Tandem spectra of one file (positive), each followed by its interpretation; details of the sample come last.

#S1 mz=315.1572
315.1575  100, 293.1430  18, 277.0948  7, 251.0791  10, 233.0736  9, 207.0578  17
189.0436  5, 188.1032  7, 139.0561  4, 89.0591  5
Ion formula probably C19H23O4+. A better scan would help confirm this. Retention 2.9 min.

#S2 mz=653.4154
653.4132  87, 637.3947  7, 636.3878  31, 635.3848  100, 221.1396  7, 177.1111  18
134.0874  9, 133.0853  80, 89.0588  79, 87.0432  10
Fragments with one fitting formula: 89.0588 C4H9O2+, 87.0432 C4H7O2+. Retention 3.0 min.

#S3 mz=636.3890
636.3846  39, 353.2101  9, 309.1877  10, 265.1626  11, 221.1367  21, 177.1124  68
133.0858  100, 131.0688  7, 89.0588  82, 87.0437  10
Fragments with one fitting formula: 89.0588 C4H9O2+, 87.0437 C4H7O2+. Retention 3.0 min.

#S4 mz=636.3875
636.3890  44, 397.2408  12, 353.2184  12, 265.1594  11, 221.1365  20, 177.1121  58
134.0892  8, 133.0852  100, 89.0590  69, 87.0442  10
Fragments with one fitting formula: 89.0590 C4H9O2+, 87.0442 C4H7O2+. Retention 3.0 min.

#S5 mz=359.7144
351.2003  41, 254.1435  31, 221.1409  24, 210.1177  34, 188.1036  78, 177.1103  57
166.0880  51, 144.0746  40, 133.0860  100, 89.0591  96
Fragments with one fitting formula: 133.0860 C6H13O3+, 89.0591 C4H9O2+. Retention 3.1 min.

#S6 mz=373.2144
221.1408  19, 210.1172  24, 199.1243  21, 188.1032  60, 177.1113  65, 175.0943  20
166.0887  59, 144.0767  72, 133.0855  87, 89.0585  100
Probably not a sample metabolite as such: magnesium adduct ion, MgC11H33N4O8+. Estimated probability 0.58. Retention 3.1 min.

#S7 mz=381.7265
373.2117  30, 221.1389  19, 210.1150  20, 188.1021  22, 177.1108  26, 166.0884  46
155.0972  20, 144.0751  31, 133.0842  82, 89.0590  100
Fragments with one fitting formula: 89.0590 C4H9O2+. Retention 3.1 min.

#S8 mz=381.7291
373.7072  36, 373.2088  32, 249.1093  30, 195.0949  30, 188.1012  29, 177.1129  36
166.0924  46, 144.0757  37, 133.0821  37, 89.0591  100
Fragments with one fitting formula: 144.0757 C5H10N3O2+, 89.0591 C4H9O2+. Retention 3.2 min.

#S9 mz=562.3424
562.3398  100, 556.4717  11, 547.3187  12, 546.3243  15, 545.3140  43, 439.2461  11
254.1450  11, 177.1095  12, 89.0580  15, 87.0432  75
Ion formula C24H52NO13+; adduct and structure open. A better scan would help confirm this. Retention 3.2 min.

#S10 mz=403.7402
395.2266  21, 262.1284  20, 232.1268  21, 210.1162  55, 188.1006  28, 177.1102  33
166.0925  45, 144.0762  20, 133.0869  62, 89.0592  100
Fragments with one fitting formula: 144.0762 C5H10N3O2+, 89.0592 C4H9O2+. Retention 3.2 min.

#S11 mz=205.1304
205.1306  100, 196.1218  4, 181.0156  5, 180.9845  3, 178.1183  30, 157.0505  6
Ion formula C10H18N2NaO+; adduct and structure open. A better scan would help confirm this. Retention 3.2 min.

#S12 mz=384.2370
221.1380  26 = C10H21O5+ (C10H13NO lost), 205.1281  13, 177.1137  47 = C11H15NO+•, 155.0992  28, 146.0937  14, 133.0861  92 = C6H13O3+
124.0792  15, 102.0663  20, 89.0589  100 = C4H9O2+, 80.0537  12
Ion formula probably C20H34NO6+. A better scan would help confirm this. Estimated probability 0.80. Retention 3.2 min.

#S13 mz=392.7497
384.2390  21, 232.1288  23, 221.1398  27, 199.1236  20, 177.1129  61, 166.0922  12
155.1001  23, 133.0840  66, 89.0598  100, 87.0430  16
Fragments with one fitting formula: 89.0598 C4H9O2+, 87.0430 C4H7O2+. Retention 3.2 min.

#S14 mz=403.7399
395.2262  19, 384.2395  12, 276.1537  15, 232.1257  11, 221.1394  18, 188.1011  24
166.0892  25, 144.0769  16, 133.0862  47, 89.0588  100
Fragments with one fitting formula: 133.0862 C6H13O3+, 89.0588 C4H9O2+. Retention 3.2 min.

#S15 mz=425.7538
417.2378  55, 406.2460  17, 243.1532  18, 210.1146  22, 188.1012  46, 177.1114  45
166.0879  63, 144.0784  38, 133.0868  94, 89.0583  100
Unknown. Retention 3.2 min.

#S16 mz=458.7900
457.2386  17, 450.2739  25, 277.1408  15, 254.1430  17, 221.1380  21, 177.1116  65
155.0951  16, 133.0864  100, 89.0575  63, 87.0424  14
Fragments with one fitting formula: 133.0864 C6H13O3+. Retention 3.3 min.

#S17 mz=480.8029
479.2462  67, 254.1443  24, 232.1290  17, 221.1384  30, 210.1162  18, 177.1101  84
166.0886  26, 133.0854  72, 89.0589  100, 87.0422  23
Fragments with one fitting formula: 89.0589 C4H9O2+. Retention 3.4 min.

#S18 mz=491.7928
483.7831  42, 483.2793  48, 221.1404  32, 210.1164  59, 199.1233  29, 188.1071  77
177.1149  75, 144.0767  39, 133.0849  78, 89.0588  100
Fragments with one fitting formula: 89.0588 C4H9O2+. Retention 3.4 min.

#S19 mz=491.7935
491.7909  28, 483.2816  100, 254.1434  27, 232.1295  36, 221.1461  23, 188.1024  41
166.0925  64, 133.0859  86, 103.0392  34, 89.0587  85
Fragments with one fitting formula: 133.0859 C6H13O3+, 103.0392 C4H7O3+, 89.0587 C4H9O2+. Retention 3.4 min.

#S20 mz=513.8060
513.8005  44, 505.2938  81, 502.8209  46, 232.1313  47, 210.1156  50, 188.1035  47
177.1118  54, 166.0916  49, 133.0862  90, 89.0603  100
Fragments with one fitting formula: 133.0862 C6H13O3+, 89.0603 C4H9O2+. Retention 3.4 min.

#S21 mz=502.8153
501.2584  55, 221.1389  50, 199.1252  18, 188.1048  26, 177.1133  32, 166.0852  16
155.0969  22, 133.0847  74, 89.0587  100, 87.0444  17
Fragments with one fitting formula: 89.0587 C4H9O2+, 87.0444 C4H7O2+. Retention 3.4 min.

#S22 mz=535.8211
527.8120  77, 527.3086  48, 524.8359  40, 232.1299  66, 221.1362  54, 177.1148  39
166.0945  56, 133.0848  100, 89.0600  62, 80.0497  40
Fragments with one fitting formula: 89.0600 C4H9O2+, 80.0497 C5H6N+. Retention 3.4 min.

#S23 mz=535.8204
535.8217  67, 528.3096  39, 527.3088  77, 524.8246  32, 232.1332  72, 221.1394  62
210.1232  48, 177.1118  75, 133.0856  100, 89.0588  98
Fragments with one fitting formula: 89.0588 C4H9O2+. Retention 3.5 min.

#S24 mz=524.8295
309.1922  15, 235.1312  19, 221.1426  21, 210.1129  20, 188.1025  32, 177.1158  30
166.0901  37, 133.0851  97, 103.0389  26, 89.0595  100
Fragments with one fitting formula: 103.0389 C4H7O3+, 89.0595 C4H9O2+. Retention 3.5 min.

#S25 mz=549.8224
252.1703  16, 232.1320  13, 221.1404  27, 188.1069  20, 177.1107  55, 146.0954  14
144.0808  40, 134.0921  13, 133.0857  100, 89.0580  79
Fragments with one fitting formula: 146.0954 C10H12N+, 144.0808 C10H10N+. Retention 3.5 min.

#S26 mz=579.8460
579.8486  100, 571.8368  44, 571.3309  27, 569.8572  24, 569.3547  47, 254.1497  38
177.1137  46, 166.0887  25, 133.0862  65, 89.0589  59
Fragments with one fitting formula: 133.0862 C6H13O3+, 89.0589 C4H9O2+. Retention 3.5 min.

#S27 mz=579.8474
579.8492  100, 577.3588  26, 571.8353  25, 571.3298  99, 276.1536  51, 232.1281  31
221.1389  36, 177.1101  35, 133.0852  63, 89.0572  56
Not annotated. Retention 3.5 min.

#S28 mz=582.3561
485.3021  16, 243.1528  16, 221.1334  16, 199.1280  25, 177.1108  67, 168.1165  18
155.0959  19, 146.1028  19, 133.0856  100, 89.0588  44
Fragments with one fitting formula: 89.0588 C4H9O2+. Retention 3.6 min.

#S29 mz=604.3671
601.8642  22, 593.8539  20, 593.3445  27, 243.1510  27, 221.1384  34 = C10H21O5+, 199.1302  28
177.1138  67 = C11H15NO+•, 155.0980  46, 133.0850  81 = C6H13O3+, 89.0587  100 = C4H9O2+
Ion formula probably C30H54NO11+. A better scan would help confirm this. Estimated probability 0.85. Retention 3.6 min.

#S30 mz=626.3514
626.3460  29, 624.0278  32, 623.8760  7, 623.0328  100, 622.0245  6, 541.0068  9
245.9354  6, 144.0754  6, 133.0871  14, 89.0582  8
Ion formula probably C30H53NNaO11+. Another ion of the same compound would help confirm this. Much of the strong signal is not assigned to this ion. Retention 3.6 min.

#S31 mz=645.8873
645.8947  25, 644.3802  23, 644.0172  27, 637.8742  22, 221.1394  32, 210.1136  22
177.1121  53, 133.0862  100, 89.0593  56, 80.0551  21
Fragments with one fitting formula: 133.0862 C6H13O3+, 89.0593 C4H9O2+. Retention 3.6 min.

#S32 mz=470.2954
470.2962  17 = precursor, 435.2581  15 = C21H39O9+ (H2O + NH3 lost), 259.1501  13, 216.1299  9, 215.1271  100 = C11H19O4+, 197.1200  14 = C14H15N+•
133.0855  20 = C6H13O3+, 124.0814  11, 102.0641  15, 89.0607  20
Likely formula C21H40O10 ([M+NH4]+, ion C21H44NO10+). A better scan would help confirm this. Estimated probability 0.87. Retention 3.7 min.
Candidates for C21H40O10 [M+NH4]+, with the chance of each: O=C(O)CCCCCCCC(=O)OCCOCCOCCOCCOCCOCCO (in silico) (14%); other (86%)

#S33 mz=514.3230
514.3168  23 = precursor, 497.2959  24 = C23H45O11+ (NH3 lost), 480.2824  11 = C22H42NO10+ (CH6O lost), 479.2832  19 = C23H43O10+ (H2O + NH3 lost), 259.1481  10 = C20H19+, 215.1265  100 = C11H19O4+
188.1029  9, 177.1108  15 = C8H17O4+, 133.0865  26 = C6H13O3+, 89.0572  17
Likely formula C23H44O11 ([M+NH4]+, ion C23H48NO11+). Estimated probability 0.90. Retention 3.8 min.
Candidates for C23H44O11 [M+NH4]+, with the chance of each: O=C(O)CCCCCCCC(=O)OCCOCCOCCOCCOCCOCCOCCO (in silico) (20%); other (80%)

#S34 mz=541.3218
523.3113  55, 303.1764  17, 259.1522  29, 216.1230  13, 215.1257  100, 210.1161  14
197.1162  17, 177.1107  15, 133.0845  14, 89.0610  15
Ion formula C25H49O12+; adduct and structure open. A better scan would help confirm this. Retention 3.8 min.

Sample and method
Species: Homo sapiens
Instrument: maXis impact HD
Method: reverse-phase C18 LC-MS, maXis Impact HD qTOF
Extract: 90% ethanol-water
Material: stool (fecal swab)
Data set: American Gut Phase 1 - Metabolomics
